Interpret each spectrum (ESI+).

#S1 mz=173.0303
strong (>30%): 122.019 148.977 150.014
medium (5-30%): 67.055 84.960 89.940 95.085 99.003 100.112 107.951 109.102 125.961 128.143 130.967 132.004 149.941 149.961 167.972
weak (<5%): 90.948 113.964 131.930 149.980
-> Likely inorganic or metal-containing ion. RT = 0.6 min

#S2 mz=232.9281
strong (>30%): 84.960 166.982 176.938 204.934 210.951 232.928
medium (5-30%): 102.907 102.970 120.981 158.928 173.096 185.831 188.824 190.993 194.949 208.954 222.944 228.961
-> Likely inorganic or metal-containing ion. RT = 1.6 min

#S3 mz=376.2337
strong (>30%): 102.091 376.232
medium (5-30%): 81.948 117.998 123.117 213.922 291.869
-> By mass alone: 123.117 C9H15+. Ranked ion formulas (unconfirmed): C18H34NO7+ (score 0.23, explains 57%). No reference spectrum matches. RT = 1.6 min

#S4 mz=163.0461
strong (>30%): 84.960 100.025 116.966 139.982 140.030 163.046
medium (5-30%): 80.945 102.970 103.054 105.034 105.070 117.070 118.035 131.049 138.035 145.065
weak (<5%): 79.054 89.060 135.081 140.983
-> By mass alone: 117.070 C9H9+, 103.054 C8H7+. Formula: undetermined. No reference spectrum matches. RT = 4.4 min

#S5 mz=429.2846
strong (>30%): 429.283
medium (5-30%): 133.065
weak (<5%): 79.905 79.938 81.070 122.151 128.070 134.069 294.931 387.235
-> Ion formula probably C21H42NaO7+. This ion alone may not settle the call. RT = 4.5 min.
Assigned peaks: 429.283 C21H42NaO7+ (precursor) | 387.235 C18H36NaO7+ loss of C3H6 | 133.065 C9H9O+ | 81.070 C6H9+

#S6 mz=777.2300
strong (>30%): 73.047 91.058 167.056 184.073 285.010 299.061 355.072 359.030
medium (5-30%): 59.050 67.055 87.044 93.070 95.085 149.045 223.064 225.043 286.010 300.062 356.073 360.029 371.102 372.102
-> Likely siloxane background ion. RT = 6.4 min

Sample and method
Instrument: Q Exactive
Run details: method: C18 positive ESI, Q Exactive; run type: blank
Dataset: Amerindians UrbanizationGradient
